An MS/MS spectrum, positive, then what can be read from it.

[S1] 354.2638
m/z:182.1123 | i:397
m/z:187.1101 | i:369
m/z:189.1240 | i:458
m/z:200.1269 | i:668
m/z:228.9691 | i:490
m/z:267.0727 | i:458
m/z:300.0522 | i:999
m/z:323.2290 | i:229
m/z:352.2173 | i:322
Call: Tentative composition C20H36NO4+. Much of the strong signal is not assigned to this ion. Retention time: 7.5 min.

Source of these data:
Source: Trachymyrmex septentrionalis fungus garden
MS platform: maXis
Sample: material: fungus garden; method: C18 reversed phase, ESI, maXis Q-TOF; extract: dichloromethane/methanol
Data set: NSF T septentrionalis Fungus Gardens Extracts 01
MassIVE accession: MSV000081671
